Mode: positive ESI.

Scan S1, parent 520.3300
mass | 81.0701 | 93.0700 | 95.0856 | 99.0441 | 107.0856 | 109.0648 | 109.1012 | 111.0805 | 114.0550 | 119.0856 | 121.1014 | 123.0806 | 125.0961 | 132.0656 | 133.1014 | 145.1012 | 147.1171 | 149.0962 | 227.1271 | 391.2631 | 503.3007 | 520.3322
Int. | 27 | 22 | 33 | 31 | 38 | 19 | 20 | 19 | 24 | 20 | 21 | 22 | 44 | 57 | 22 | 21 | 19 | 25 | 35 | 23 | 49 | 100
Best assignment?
By mass alone: 147.1171 C11H15+, 145.1012 C11H13+, 132.0656 C5H10NO3+, 119.0856 C9H11+, 114.0550 C5H8NO2+, 109.1012 C8H13+, 107.0856 C8H11+, 95.0856 C7H11+, 93.0700 C7H9+, 81.0701 C6H9+. Elutes at 4.1 min.

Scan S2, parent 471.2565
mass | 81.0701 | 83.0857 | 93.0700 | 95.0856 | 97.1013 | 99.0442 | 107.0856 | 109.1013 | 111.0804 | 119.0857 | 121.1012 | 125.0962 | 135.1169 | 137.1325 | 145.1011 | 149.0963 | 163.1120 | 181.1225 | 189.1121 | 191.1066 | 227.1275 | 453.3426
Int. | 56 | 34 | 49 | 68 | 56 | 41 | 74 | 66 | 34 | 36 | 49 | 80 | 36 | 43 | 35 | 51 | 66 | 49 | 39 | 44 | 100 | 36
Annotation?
Ion formula probably C24H39O9+. Confidence 0.88. Elutes at 4.1 min.
Peaks:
81.0701 = C6H9+
83.0857 = C6H11+
93.0700 = C7H9+
95.0856 = C7H11+
97.1013 = C7H13+
99.0442 = C5H7O2+
107.0856 = C8H11+
109.1013 = C8H13+
111.0804 = C7H11O+
119.0857 = C9H11+
135.1169 = C10H15+
137.1325 = C10H17+
145.1011 = C11H13+
163.1120 = C11H15O+
181.1225 = C11H17O2+
189.1121 = C9H17O4+
191.1066 = C12H15O2+
227.1275 = C12H19O4+

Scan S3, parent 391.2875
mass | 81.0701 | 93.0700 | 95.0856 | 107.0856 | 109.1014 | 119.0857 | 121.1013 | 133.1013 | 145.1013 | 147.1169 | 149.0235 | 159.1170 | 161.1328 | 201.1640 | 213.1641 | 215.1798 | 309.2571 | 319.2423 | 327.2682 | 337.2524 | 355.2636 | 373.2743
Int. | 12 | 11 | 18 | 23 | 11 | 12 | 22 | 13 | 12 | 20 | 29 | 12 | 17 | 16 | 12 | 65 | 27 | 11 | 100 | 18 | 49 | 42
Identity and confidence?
By mass alone: 161.1328 C12H17+, 159.1170 C12H15+, 147.1169 C11H15+, 145.1013 C11H13+, 119.0857 C9H11+, 109.1014 C8H13+, 107.0856 C8H11+, 95.0856 C7H11+, 93.0700 C7H9+, 81.0701 C6H9+. Elutes at 4.4 min.

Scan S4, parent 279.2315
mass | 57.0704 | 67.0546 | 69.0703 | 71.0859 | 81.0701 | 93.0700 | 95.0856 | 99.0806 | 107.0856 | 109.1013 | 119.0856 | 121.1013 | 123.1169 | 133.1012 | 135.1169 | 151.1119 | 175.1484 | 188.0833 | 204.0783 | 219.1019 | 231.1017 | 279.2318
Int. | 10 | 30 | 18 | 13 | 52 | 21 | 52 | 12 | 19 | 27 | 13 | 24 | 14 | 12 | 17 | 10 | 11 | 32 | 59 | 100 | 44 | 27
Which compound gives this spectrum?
Composition C18H31O2+; not identified further. Confidence 1.00. Elutes at 4.5 min.
Peaks:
57.0704 = C4H9+
67.0546 = C5H7+
69.0703 = C5H9+
71.0859 = C5H11+
81.0701 = C6H9+
93.0700 = C7H9+
95.0856 = C7H11+
99.0806 = C6H11O+
107.0856 = C8H11+
109.1013 = C8H13+
119.0856 = C9H11+
123.1169 = C9H15+
135.1169 = C10H15+
151.1119 = C10H15O+
175.1484 = C13H19+
279.2318 = C18H31O2+ precursor

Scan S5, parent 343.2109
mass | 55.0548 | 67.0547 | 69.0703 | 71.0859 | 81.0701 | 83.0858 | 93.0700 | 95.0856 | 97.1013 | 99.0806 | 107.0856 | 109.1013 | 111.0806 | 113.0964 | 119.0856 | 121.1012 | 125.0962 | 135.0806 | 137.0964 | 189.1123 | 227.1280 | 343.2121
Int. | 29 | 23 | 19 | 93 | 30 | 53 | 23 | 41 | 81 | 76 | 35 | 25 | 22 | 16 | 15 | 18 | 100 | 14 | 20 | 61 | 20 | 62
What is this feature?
Composition C18H31O6+; not identified further. This scan alone may not settle the call. Confidence 0.91. Elutes at 4.6 min.
Peaks:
55.0548 = C4H7+
67.0547 = C5H7+
69.0703 = C5H9+
71.0859 = C5H11+
81.0701 = C6H9+
83.0858 = C6H11+
93.0700 = C7H9+
95.0856 = C7H11+
97.1013 = C7H13+
99.0806 = C6H11O+
107.0856 = C8H11+
109.1013 = C8H13+
111.0806 = C7H11O+
113.0964 = C7H13O+
119.0856 = C9H11+
137.0964 = C9H13O+
189.1123 = C9H17O4+
227.1280 = C12H19O4+
343.2121 = C18H31O6+ precursor

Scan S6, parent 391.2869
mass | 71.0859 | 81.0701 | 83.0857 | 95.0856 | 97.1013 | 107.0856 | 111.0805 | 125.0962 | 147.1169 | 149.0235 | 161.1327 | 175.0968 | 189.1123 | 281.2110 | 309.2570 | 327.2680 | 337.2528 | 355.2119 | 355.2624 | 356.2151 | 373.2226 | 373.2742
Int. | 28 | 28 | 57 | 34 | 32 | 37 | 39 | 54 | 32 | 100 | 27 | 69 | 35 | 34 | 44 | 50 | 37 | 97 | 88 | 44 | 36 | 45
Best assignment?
By mass alone: 161.1327 C12H17+, 147.1169 C11H15+, 107.0856 C8H11+, 97.1013 C7H13+, 95.0856 C7H11+, 83.0857 C6H11+, 81.0701 C6H9+, 71.0859 C5H11+. Elutes at 4.6 min.

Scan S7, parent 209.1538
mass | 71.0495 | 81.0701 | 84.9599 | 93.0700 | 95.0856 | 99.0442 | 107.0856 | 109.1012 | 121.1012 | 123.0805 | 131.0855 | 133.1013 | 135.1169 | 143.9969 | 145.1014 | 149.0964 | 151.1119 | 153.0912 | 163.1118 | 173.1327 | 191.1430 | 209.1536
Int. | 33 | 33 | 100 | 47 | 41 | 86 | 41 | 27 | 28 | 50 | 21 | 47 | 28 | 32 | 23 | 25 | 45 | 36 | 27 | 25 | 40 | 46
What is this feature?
Ion C13H21O2+, likely [M+H]+ of C13H20O2; structure open. Confidence 0.79. Elutes at 4.6 min.
Peaks:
71.0495 = C4H7O+
81.0701 = C6H9+
93.0700 = C7H9+
95.0856 = C7H11+
99.0442 = C5H7O2+
107.0856 = C8H11+
109.1012 = C8H13+
131.0855 = C10H11+ loss of C3H10O2
135.1169 = C10H15+ loss of C3H6O2
145.1014 = C11H13+ loss of C2H8O2
151.1119 = C10H15O+ loss of C3H6O
153.0912 = C9H13O2+ loss of C4H8
163.1118 = C11H15O+ loss of C2H6O
173.1327 = C13H17+ loss of 2 H2O
191.1430 = C13H19O+ loss of H2O
209.1536 = C13H21O2+ precursor
Ranked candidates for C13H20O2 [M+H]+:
CC(=O)C=CC12OC1(C)CCCC2(C)C, p=0.10
CC(=O)C=CC1C(C)=CC(O)CC1(C)C, p=0.06
other, p=0.84

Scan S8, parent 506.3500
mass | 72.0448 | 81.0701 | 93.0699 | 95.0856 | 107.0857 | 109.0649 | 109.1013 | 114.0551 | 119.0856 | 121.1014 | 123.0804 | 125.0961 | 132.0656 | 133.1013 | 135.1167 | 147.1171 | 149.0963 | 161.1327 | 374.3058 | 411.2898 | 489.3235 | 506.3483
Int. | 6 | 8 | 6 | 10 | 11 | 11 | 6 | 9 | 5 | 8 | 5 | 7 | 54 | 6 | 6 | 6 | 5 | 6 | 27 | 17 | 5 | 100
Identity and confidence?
Ranked ion formulas (unconfirmed): C29H48NO6+ (100% of fragment height). Assuming C29H48NO6+: peaks explained: 489.3235 C29H45O6+, 411.2898 C27H39O3+, 374.3058 C24H40NO2+, 161.1327 C12H17+, 147.1171 C11H15+, 135.1167 C10H15+, 132.0656 C5H10NO3+, 119.0856 C9H11+, 114.0551 C5H8NO2+, 109.1013 C8H13+, 109.0649 C7H9O+, 107.0857 C8H11+, 95.0856 C7H11+, 93.0699 C7H9+, 81.0701 C6H9+, 72.0448 C3H6NO+. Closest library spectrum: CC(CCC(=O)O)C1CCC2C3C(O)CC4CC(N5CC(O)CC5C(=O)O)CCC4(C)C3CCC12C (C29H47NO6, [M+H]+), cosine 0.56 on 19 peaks; too weak to name it. Elutes at 4.7 min.

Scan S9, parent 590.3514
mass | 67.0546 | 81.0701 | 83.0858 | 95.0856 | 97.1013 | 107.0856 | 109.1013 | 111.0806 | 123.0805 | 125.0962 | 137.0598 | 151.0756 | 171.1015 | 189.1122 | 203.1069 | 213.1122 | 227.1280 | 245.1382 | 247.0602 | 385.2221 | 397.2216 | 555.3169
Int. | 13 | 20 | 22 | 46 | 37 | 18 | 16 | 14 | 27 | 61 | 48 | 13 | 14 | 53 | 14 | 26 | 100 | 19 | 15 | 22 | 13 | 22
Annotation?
Losses from the precursor: H2O + NH3 to 555.3169. By mass alone: 111.0806 C7H11O+, 109.1013 C8H13+, 107.0856 C8H11+, 97.1013 C7H13+, 95.0856 C7H11+, 83.0858 C6H11+, 81.0701 C6H9+, 67.0546 C5H7+. Ranked ion formulas (unconfirmed): C29H52NO11+ (100% of fragment height). Elutes at 4.9 min.

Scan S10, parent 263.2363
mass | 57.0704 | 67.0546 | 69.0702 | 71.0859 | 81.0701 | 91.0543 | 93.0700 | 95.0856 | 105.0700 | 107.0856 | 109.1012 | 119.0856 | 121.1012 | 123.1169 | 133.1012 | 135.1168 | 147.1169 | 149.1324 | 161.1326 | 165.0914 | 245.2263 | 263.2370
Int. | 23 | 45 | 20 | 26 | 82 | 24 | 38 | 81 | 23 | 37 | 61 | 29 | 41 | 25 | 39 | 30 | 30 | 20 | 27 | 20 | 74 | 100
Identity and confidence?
Composition C18H31O+; not identified further. Likely class: Fatty Acyls. Confidence 1.00. Elutes at 5.0 min.
Peaks:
57.0704 = C4H9+
67.0546 = C5H7+
69.0702 = C5H9+
71.0859 = C5H11+
81.0701 = C6H9+
91.0543 = C7H7+
93.0700 = C7H9+
95.0856 = C7H11+
105.0700 = C8H9+
107.0856 = C8H11+
109.1012 = C8H13+
119.0856 = C9H11+
123.1169 = C9H15+
135.1168 = C10H15+
147.1169 = C11H15+
149.1324 = C11H17+
161.1326 = C12H17+
245.2263 = C18H29+ loss of H2O
263.2370 = C18H31O+ precursor

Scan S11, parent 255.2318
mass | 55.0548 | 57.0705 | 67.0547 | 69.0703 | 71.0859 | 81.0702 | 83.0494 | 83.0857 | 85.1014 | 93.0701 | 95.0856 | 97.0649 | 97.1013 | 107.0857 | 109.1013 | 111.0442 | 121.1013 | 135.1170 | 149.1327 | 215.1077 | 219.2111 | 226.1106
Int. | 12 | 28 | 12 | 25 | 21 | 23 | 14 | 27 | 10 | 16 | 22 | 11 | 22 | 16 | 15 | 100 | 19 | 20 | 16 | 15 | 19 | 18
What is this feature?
Composition C16H31O2+; not identified further. Confidence 1.00. Elutes at 5.3 min.
Peaks:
55.0548 = C4H7+
57.0705 = C4H9+
67.0547 = C5H7+
69.0703 = C5H9+
71.0859 = C5H11+
81.0702 = C6H9+
83.0494 = C5H7O+
83.0857 = C6H11+
85.1014 = C6H13+
93.0701 = C7H9+
95.0856 = C7H11+
97.0649 = C6H9O+
97.1013 = C7H13+
107.0857 = C8H11+
109.1013 = C8H13+
135.1170 = C10H15+
219.2111 = C16H27+ loss of 2 H2O

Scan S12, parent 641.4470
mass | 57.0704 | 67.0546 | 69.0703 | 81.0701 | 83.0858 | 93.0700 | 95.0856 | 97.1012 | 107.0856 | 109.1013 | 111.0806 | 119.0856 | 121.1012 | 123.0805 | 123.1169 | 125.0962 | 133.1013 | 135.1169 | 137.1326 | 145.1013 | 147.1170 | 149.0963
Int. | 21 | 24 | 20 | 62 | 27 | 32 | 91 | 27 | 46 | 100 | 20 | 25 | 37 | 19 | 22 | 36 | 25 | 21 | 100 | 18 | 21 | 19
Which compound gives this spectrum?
Ranked ion formulas (unconfirmed): C32H65O12+ (100% of fragment height). If right, neutral C32H64O12, [M+H]+. Assuming C32H65O12+: main product ions: 147.1170 C11H15+, 145.1013 C11H13+, 137.1326 C10H17+, 135.1169 C10H15+, 123.1169 C9H15+, 119.0856 C9H11+, 111.0806 C7H11O+, 109.1013 C8H13+, 107.0856 C8H11+, 97.1012 C7H13+, 95.0856 C7H11+, 93.0700 C7H9+, 83.0858 C6H11+, 81.0701 C6H9+, 69.0703 C5H9+, 67.0546 C5H7+, 57.0704 C4H9+. Elutes at 5.4 min.

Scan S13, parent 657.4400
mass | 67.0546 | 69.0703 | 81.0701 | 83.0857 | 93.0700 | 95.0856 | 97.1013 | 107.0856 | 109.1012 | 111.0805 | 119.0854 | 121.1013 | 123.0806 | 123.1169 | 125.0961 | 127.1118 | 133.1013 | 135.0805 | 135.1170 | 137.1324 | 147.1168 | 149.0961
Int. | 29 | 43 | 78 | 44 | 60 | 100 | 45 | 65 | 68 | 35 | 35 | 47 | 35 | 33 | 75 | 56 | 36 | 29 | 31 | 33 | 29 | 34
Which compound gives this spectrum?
Ion formula probably C33H61N4O9+. This ion alone may not settle the call. Confidence 0.59. Elutes at 5.5 min.
Peaks:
67.0546 = C5H7+
69.0703 = C5H9+
81.0701 = C6H9+
83.0857 = C6H11+
93.0700 = C7H9+
95.0856 = C7H11+
97.1013 = C7H13+
107.0856 = C8H11+
109.1012 = C8H13+
111.0805 = C7H11O+
119.0854 = C9H11+
123.1169 = C9H15+
127.1118 = C8H15O+
135.1170 = C10H15+
137.1324 = C10H17+
147.1168 = C11H15+

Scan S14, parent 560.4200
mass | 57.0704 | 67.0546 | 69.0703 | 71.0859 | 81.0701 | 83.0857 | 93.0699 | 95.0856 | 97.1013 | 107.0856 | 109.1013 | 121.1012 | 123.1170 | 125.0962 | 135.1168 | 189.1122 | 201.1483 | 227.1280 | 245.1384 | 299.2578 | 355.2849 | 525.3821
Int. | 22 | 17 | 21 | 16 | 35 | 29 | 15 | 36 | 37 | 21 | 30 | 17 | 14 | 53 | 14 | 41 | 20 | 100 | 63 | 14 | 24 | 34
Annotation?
Ion formula probably C30H58NO8+. Elutes at 5.5 min.
Peaks:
57.0704 = C4H9+
67.0546 = C5H7+
69.0703 = C5H9+
71.0859 = C5H11+
81.0701 = C6H9+
83.0857 = C6H11+
93.0699 = C7H9+
95.0856 = C7H11+
97.1013 = C7H13+
107.0856 = C8H11+
109.1013 = C8H13+
123.1170 = C9H15+
135.1168 = C10H15+
189.1122 = C9H17O4+
201.1483 = C11H21O3+
227.1280 = C12H19O4+
245.1384 = C12H21O5+
299.2578 = C18H35O3+
355.2849 = C21H39O4+

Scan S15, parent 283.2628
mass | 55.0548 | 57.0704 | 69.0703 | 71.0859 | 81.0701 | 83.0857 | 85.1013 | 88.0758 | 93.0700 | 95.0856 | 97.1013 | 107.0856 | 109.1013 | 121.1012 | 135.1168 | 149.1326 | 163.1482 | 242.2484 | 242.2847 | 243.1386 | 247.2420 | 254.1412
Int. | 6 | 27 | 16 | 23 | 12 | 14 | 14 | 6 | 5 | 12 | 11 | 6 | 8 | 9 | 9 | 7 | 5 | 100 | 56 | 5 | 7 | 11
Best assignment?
Ion formula probably C18H35O2+. Much of the strong signal is not assigned to this ion. Elutes at 5.5 min.

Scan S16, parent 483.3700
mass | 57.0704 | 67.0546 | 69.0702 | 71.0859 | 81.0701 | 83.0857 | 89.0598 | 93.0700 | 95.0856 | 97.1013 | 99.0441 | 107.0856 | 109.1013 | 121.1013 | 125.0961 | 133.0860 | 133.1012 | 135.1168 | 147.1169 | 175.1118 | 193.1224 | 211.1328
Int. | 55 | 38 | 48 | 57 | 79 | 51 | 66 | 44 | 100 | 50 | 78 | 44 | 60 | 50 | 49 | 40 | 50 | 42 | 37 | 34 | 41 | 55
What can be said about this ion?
Ion formula probably C28H51O6+. This ion alone may not settle the call. Confidence 0.56. Elutes at 5.5 min.
Peaks:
57.0704 = C4H9+
67.0546 = C5H7+
69.0702 = C5H9+
71.0859 = C5H11+
81.0701 = C6H9+
83.0857 = C6H11+
93.0700 = C7H9+
95.0856 = C7H11+
97.1013 = C7H13+
99.0441 = C5H7O2+
107.0856 = C8H11+
109.1013 = C8H13+
135.1168 = C10H15+
147.1169 = C11H15+
175.1118 = C12H15O+
193.1224 = C12H17O2+
211.1328 = C12H19O3+

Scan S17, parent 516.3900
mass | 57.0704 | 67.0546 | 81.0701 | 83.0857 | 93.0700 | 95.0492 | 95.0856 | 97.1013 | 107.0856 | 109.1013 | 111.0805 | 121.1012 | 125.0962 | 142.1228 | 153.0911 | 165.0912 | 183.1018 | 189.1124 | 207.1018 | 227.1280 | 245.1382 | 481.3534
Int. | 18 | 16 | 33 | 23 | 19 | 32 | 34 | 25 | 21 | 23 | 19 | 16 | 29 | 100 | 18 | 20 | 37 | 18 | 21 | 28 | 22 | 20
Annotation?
Ion formula probably C28H54NO7+. Confidence 0.81. Elutes at 5.7 min.
Peaks:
57.0704 = C4H9+
67.0546 = C5H7+
81.0701 = C6H9+
83.0857 = C6H11+
93.0700 = C7H9+
95.0492 = C6H7O+
95.0856 = C7H11+
97.1013 = C7H13+
107.0856 = C8H11+
109.1013 = C8H13+
111.0805 = C7H11O+
153.0911 = C9H13O2+
165.0912 = C10H13O2+
183.1018 = C10H15O3+
189.1124 = C9H17O4+
207.1018 = C12H15O3+
227.1280 = C12H19O4+
245.1382 = C12H21O5+
481.3534 = C28H49O6+ loss of H2O + NH3

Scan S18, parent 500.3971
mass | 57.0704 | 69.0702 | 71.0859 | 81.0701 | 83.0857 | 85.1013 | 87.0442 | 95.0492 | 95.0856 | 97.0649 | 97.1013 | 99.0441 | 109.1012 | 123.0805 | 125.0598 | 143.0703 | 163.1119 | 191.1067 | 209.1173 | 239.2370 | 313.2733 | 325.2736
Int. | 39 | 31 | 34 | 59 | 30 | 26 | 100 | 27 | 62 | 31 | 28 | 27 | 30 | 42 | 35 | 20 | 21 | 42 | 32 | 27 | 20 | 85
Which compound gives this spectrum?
Ion formula probably C28H54NO6+. Confidence 0.59. Elutes at 5.7 min.
Peaks:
57.0704 = C4H9+
69.0702 = C5H9+
71.0859 = C5H11+
81.0701 = C6H9+
83.0857 = C6H11+
85.1013 = C6H13+
87.0442 = C4H7O2+
95.0492 = C6H7O+
95.0856 = C7H11+
97.0649 = C6H9O+
97.1013 = C7H13+
99.0441 = C5H7O2+
109.1012 = C8H13+
125.0598 = C7H9O2+
143.0703 = C7H11O3+
163.1119 = C11H15O+
191.1067 = C12H15O2+
209.1173 = C12H17O3+
239.2370 = C16H31O+
313.2733 = C19H37O3+
325.2736 = C20H37O3+

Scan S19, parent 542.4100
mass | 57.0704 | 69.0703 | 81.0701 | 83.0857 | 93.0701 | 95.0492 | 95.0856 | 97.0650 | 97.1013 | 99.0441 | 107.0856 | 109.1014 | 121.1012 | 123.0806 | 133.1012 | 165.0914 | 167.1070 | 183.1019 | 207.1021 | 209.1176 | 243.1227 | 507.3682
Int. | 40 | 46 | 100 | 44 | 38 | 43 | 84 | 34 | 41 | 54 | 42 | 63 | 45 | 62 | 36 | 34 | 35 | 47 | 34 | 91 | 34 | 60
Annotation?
Ranked ion formulas (unconfirmed): C27H62NO5P2+ (95% of fragment height). Assuming C27H62NO5P2+: assigned ions: 167.1070 C10H15O2+, 165.0914 C10H13O2+, 109.1014 C8H13+, 107.0856 C8H11+, 99.0441 C5H7O2+, 97.1013 C7H13+, 97.0650 C6H9O+, 95.0856 C7H11+, 95.0492 C6H7O+, 93.0701 C7H9+, 83.0857 C6H11+, 81.0701 C6H9+, 69.0703 C5H9+, 57.0704 C4H9+. Elutes at 5.8 min.

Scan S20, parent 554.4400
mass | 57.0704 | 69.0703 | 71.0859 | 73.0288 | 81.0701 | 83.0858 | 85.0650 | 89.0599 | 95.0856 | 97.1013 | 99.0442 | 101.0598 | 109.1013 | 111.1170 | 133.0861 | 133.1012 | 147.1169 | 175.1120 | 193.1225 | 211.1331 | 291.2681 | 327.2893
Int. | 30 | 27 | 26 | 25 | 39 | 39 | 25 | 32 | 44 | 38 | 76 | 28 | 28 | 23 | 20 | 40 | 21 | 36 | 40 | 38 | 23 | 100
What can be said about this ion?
Ion C32H60NO6+, likely [M+NH4]+ of C32H56O6; structure open. This scan alone may not settle the call. Confidence 0.83. Elutes at 5.8 min.
Peaks:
57.0704 = C4H9+
69.0703 = C5H9+
71.0859 = C5H11+
73.0288 = C3H5O2+
81.0701 = C6H9+
83.0858 = C6H11+
85.0650 = C5H9O+
95.0856 = C7H11+
97.1013 = C7H13+
99.0442 = C5H7O2+
101.0598 = C5H9O2+
109.1013 = C8H13+
111.1170 = C8H15+
147.1169 = C11H15+
175.1120 = C12H15O+
193.1225 = C12H17O2+
211.1331 = C12H19O3+
291.2681 = C20H35O+
327.2893 = C20H39O3+

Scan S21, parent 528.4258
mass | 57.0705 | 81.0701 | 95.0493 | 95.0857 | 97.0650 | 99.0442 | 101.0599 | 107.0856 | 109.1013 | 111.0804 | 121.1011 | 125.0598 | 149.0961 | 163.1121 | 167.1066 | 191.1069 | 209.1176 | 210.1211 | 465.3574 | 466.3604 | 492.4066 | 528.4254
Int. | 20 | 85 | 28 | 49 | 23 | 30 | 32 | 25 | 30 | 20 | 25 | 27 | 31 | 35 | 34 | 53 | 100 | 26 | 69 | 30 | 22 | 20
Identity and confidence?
Ion formula probably C30H58NO6+. Confidence 0.75. Elutes at 5.9 min.
Peaks:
57.0705 = C4H9+
81.0701 = C6H9+
95.0493 = C6H7O+
95.0857 = C7H11+
97.0650 = C6H9O+
99.0442 = C5H7O2+
101.0599 = C5H9O2+
107.0856 = C8H11+
109.1013 = C8H13+
111.0804 = C7H11O+
125.0598 = C7H9O2+
163.1121 = C11H15O+
167.1066 = C10H15O2+
191.1069 = C12H15O2+
209.1176 = C12H17O3+
465.3574 = C28H49O5+ loss of C2H9NO
492.4066 = C30H54NO4+ loss of 2 H2O
528.4254 = C30H58NO6+ precursor

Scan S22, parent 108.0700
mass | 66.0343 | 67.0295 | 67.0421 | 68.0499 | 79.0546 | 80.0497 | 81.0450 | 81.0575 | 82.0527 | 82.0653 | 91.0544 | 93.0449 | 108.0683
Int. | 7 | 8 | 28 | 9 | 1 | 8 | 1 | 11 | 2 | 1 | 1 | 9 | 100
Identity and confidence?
By mass alone: 93.0449 C5H5N2+, 80.0497 C5H6N+, 68.0499 C4H6N+, 67.0295 C3H3N2+, 66.0343 C4H4N+. Elutes at 6.0 min.

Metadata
Organism: Homo sapiens
Mass spectrometer: Q Exactive
Study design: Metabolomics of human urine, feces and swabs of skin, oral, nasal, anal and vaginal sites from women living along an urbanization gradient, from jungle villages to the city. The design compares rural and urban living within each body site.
Material: feces
Clinical group: healthy
Extract: ethanol-water (9:1)
Method: C18 positive ESI, Q Exactive
Project: Amerindians UrbanizationGradient
Keywords: feces, urine, skin, urban
Repository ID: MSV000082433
